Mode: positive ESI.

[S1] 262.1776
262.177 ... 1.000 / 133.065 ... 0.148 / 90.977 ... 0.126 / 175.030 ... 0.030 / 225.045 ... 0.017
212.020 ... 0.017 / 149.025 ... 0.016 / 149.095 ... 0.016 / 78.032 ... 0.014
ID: Ion formula probably C14H25NNaO2+. This ion alone may not settle the call. tR 256 s.

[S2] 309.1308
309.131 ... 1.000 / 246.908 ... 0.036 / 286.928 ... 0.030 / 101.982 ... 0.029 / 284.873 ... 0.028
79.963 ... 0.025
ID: Ion formula probably C14H22NaO6+. This ion alone may not settle the call. tR 260 s.

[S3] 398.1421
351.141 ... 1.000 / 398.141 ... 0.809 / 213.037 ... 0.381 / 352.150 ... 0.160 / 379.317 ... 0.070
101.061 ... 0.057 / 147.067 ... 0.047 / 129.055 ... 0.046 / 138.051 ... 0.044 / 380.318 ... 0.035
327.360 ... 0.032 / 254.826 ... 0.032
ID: Tentative formulas, best first: C16H25NNaO9+, score 0.22. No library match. tR 263 s.

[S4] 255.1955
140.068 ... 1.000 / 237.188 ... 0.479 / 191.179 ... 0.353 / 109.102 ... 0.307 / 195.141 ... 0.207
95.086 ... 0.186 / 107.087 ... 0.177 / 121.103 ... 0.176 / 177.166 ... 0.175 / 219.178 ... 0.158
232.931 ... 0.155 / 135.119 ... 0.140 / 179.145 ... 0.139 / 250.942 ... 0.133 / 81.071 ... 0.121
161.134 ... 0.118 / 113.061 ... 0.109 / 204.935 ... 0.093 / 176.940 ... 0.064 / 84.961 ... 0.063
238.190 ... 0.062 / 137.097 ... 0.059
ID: Mass differences fit CH2O2 + H2O to 191.179. By mass alone: 109.102 C8H13+, 95.086 C7H11+. Formula: undetermined. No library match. tR 277 s.

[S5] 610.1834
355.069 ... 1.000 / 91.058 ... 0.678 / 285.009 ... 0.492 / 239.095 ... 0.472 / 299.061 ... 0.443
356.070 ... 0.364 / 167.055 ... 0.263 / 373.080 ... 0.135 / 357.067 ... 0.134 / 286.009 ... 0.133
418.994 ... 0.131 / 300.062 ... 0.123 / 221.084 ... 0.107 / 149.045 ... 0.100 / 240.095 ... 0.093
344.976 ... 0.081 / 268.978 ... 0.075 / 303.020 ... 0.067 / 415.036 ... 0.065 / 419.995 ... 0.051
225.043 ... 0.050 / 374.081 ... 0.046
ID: Reads as siloxane background ion. Estimated probability 0.95. tR 322 s.

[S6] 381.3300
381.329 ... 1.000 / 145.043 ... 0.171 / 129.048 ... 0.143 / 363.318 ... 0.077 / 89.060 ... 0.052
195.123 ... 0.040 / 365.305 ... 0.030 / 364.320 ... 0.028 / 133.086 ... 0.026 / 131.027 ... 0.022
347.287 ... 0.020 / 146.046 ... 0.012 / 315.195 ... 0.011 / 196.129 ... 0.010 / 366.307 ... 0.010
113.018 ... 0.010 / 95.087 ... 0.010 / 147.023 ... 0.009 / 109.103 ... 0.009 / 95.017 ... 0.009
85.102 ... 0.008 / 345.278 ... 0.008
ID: By mass alone: 133.086 C6H13O3+, 89.060 C4H9O2+. Commonly read as 133.086 (polyethylene glycol unit), 89.060 (polyethylene glycol unit), though other structures fit. Formula: undetermined. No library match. tR 333 s.

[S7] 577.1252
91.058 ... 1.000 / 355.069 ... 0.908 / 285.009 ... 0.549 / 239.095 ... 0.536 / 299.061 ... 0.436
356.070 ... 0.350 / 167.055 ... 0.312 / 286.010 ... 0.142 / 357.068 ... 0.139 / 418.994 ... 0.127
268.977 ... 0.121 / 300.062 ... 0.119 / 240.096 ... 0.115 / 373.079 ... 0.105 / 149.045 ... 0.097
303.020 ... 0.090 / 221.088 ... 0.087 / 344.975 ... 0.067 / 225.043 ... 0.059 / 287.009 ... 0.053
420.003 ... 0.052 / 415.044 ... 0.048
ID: Reads as siloxane background ion. Estimated probability 0.95. tR 338 s.

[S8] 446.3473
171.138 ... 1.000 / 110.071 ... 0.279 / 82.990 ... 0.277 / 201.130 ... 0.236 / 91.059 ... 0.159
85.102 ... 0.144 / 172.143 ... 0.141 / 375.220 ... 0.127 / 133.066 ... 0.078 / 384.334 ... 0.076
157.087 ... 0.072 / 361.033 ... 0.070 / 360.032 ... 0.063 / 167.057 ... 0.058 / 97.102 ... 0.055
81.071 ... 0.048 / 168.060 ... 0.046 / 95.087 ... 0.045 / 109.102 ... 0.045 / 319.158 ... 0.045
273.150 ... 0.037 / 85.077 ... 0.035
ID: Ion formula probably C24H48NO6+. tR 346 s.

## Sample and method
Listed for the study as a whole: Homo sapiens, environmental samples
Acquired on: Orbitrap (Q-Exactive)
Study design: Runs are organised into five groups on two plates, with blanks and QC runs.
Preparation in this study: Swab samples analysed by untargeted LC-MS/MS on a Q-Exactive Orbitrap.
Material: swab
